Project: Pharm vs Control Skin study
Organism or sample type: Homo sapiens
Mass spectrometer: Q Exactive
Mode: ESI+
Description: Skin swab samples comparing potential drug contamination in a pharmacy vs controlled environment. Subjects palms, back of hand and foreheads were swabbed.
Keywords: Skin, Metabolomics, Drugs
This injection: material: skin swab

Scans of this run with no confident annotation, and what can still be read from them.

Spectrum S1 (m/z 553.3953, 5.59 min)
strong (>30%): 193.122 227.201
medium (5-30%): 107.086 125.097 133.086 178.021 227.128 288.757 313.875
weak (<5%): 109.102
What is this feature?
Ion formula probably C28H57O10+. Another ion of the same compound would help confirm this. Confidence 0.83.
Peak assignments: 227.201 C14H27O2+; 227.128 C12H19O4+; 193.122 C12H17O2+; 133.086 C6H13O3+; 125.097 C8H13O+; 109.102 C8H13+; 107.086 C8H11+

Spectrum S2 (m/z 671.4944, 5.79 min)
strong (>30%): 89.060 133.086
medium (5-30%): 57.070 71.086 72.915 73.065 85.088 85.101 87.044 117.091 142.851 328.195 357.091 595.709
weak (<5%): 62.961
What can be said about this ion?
[M+H]+ of C34H70O12; a weak lead is CCCCCCCCCCCCOCCOCCOCCOCCOCCOCCOCCOCCOCCOCCOCCO or something close to it. Confidence 0.51.
Candidates for C34H70O12 [M+H]+, with the chance of each: CCCCCCCCCCCCOCCOCCOCCOCCOCCOCCOCCOCCOCCOCCOCCO: 51%; not listed: 49%
Peak assignments: 133.086 C6H13O3+; 117.091 C6H13O2+; 89.060 C4H9O2+; 87.044 C4H7O2+; 85.101 C6H13+; 73.065 C4H9O+; 71.086 C5H11+; 57.070 C4H9+

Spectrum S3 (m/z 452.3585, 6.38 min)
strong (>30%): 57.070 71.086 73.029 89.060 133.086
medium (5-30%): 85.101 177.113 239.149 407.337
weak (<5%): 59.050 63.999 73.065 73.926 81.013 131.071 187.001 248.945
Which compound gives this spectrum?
Likely formula C23H46O7 ([M+NH4]+, ion C23H50NO7+). Confidence 0.87.
Candidates for C23H46O7 [M+NH4]+, with the chance of each: CCCCCCCCCCCCOCCOCCOCCOCCOCCOC=O (in silico): 9%; C=CCCCCCCCCCOCCOCCOCCOCCOCCOCCO: 7%; not listed: 84%
Peak assignments: 407.337 C22H47O6+ (loss of CH3NO); 239.149 C10H23O6+; 177.113 C8H17O4+; 133.086 C6H13O3+; 89.060 C4H9O2+; 85.101 C6H13+; 73.065 C4H9O+; 73.029 C3H5O2+; 71.086 C5H11+; 57.070 C4H9+
